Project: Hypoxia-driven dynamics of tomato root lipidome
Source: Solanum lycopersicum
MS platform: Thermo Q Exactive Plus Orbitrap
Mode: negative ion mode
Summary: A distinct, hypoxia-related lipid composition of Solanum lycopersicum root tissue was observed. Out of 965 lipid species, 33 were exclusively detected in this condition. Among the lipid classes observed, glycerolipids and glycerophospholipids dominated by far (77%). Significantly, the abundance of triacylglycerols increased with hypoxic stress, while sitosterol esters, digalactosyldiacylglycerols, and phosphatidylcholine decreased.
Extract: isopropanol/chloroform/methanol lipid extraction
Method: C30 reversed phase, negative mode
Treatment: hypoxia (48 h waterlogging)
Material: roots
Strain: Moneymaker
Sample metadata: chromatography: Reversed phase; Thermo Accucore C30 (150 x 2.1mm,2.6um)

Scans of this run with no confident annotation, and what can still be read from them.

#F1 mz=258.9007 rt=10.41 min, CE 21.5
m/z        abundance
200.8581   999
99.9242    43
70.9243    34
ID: Likely inorganic or metal-containing ion. This scan alone may not settle the call. Confidence 0.78.

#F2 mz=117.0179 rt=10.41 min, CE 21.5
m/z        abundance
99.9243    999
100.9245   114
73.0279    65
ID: Likely inorganic or metal-containing ion. Confidence 0.80. The spectrum may be mixed.

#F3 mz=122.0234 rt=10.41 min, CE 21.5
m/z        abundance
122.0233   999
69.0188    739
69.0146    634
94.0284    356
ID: Likely inorganic or metal-containing ion. This scan alone may not settle the call. Confidence 0.78.

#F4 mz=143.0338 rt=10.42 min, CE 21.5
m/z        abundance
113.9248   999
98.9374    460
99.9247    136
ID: Likely inorganic or metal-containing ion. Confidence 0.80. The spectrum may be mixed.

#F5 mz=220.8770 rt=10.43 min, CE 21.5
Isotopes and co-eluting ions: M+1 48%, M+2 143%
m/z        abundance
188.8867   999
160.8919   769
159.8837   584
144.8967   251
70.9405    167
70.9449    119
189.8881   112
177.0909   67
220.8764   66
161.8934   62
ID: Likely inorganic or metal-containing ion. Confidence 0.80.

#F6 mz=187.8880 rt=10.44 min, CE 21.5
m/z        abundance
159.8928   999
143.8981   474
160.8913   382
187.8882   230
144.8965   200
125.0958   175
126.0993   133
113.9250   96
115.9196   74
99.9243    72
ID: Likely inorganic or metal-containing ion. Confidence 0.80.

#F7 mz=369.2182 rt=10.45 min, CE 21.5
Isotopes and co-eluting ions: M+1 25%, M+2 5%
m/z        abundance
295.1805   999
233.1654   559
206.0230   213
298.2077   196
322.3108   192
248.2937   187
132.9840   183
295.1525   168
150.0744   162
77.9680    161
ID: Ion formula probably C22H29N2O3-. This scan alone may not settle the call. Confidence 0.69.
Fragment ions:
- 295.1805 C19H23N2O- (C3H6O2 lost)
- 233.1654 C14H21N2O-

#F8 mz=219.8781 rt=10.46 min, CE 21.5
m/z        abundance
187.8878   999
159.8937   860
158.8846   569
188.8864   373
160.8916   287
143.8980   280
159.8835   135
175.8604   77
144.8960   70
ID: Likely inorganic or metal-containing ion. Confidence 0.80.

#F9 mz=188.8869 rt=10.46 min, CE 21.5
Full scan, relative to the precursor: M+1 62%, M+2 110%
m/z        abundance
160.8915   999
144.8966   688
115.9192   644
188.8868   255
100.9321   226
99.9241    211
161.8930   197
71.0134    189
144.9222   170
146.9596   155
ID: Likely inorganic or metal-containing ion. Confidence 0.80.

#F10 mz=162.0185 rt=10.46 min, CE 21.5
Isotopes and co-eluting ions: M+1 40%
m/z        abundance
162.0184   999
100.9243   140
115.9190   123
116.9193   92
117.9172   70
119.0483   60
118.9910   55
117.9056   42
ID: Likely inorganic or metal-containing ion. Confidence 0.80.

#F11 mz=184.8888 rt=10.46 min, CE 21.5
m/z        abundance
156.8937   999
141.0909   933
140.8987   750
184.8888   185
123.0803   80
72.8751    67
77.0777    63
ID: Losses from the precursor: CO to 156.8937, CO2 to 140.8987. The spectrum may be mixed.

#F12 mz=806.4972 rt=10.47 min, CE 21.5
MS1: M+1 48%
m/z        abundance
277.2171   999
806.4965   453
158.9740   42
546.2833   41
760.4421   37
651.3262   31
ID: Ion formula probably C44H73NO10P-. Likely class: Glycerophospholipids. Confidence 0.63.
Fragment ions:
- 806.4965 precursor
- 546.2833 C26H45NO9P-
- 277.2171 C18H29O2-

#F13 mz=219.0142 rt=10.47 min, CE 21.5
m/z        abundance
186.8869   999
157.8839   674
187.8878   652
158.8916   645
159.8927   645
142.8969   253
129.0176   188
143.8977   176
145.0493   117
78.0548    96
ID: Likely inorganic or metal-containing ion. Confidence 0.80. The spectrum may be mixed.

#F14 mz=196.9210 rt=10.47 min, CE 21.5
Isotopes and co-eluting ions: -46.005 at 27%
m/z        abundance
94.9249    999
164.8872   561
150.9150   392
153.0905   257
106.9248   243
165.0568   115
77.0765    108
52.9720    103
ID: Likely inorganic or metal-containing ion. Confidence 0.80.

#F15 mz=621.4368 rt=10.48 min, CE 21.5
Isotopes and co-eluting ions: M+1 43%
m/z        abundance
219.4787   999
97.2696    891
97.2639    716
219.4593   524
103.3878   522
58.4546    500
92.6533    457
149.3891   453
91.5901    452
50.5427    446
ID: Ion formula probably C36H61O8-. Some main peaks are unassigned, so the spectrum may be mixed.

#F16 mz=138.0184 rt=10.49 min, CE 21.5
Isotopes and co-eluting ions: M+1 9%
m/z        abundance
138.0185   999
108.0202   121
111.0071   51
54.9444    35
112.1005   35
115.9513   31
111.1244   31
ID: Likely inorganic or metal-containing ion. This scan alone may not settle the call. Confidence 0.78.

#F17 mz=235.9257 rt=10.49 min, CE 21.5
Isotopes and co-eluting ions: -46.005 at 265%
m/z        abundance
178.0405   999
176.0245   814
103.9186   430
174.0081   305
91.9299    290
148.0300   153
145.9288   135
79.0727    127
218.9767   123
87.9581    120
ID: Likely inorganic or metal-containing ion. This scan alone may not settle the call. Confidence 0.78.

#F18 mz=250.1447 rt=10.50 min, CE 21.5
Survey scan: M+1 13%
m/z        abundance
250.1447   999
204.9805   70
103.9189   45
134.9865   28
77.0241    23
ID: Likely inorganic or metal-containing ion. This scan alone may not settle the call. Confidence 0.78.

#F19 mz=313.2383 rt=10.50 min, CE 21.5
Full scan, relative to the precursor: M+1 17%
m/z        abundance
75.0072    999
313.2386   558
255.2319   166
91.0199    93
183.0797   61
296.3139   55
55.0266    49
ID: Ion C18H33O4-, likely [M-H]- of C18H34O4; structure open. Some main peaks are unassigned, so the spectrum may be mixed.

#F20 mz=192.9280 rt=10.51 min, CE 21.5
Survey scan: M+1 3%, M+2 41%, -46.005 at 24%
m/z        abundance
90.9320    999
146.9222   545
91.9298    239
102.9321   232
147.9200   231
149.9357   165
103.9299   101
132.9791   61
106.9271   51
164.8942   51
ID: Likely inorganic or metal-containing ion. Confidence 0.80.

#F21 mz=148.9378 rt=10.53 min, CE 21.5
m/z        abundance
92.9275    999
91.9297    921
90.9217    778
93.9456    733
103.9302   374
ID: Likely inorganic or metal-containing ion. Confidence 0.80. The spectrum may be mixed.

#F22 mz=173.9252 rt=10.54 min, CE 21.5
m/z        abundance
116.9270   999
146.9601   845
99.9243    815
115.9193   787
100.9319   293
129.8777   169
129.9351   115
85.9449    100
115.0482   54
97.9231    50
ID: Likely inorganic or metal-containing ion. Confidence 0.80.

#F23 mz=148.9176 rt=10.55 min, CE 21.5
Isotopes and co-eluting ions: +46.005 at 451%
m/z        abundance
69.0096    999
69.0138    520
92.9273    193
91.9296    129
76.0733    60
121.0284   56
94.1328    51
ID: Likely inorganic or metal-containing ion. Confidence 0.80.

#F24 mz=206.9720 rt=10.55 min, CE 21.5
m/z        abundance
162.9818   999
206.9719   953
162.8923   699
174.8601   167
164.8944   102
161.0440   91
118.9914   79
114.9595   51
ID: Likely inorganic or metal-containing ion. Confidence 0.80. The spectrum may be mixed.

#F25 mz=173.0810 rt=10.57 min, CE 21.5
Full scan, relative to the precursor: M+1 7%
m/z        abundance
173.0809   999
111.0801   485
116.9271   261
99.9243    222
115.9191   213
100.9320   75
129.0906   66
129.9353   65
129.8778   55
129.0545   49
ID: Likely inorganic or metal-containing ion. This scan alone may not settle the call. Confidence 0.78.

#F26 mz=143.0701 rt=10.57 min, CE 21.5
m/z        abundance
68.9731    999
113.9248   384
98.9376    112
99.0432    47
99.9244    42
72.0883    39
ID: Likely inorganic or metal-containing ion. This scan alone may not settle the call. Confidence 0.78. The spectrum may be mixed.

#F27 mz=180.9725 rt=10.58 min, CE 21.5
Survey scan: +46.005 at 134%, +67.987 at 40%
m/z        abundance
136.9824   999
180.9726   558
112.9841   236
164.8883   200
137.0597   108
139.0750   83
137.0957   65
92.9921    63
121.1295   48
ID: Likely inorganic or metal-containing ion. Confidence 0.80.

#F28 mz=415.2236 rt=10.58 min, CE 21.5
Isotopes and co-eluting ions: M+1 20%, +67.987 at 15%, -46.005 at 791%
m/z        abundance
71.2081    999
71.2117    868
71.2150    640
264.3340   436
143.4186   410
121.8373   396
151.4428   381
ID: Ion formula probably C23H31N2O5-. Another ion of the same compound would help confirm this. Some main peaks are unassigned, so the spectrum may be mixed.

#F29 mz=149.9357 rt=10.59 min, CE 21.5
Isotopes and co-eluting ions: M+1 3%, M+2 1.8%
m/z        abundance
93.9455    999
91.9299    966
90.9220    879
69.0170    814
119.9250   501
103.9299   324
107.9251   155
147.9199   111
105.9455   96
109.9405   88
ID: Likely inorganic or metal-containing ion. Confidence 0.80.

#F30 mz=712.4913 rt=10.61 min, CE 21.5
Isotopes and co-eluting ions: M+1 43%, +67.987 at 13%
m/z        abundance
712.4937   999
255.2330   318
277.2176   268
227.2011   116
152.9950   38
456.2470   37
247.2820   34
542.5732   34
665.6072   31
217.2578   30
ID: Ion C39H71NO8P-, likely [M-H]- of C39H72NO8P; structure open. Likely class: Glycerophospholipids. Confidence 0.97.
Fragment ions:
- 712.4937 precursor
- 277.2176 C18H29O2-
- 255.2330 C16H31O2-
- 227.2011 C14H27O2-
- 152.9950 C3H6O5P-

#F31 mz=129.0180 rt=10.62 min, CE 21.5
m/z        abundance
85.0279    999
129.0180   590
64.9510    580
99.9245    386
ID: Likely inorganic or metal-containing ion. This scan alone may not settle the call. Confidence 0.78. The spectrum may be mixed.

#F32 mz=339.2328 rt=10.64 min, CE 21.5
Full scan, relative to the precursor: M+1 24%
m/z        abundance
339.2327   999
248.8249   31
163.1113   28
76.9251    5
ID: Ion formula probably C23H31O2-.

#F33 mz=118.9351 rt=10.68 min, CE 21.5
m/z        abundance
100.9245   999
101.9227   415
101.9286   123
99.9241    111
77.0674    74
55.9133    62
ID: Likely inorganic or metal-containing ion. Confidence 0.80. The spectrum may be mixed.

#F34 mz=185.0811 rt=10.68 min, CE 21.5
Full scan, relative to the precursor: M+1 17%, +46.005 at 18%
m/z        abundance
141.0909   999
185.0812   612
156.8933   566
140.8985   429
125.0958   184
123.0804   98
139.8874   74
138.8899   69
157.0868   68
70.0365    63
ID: Losses from the precursor: CO2 to 141.0909.
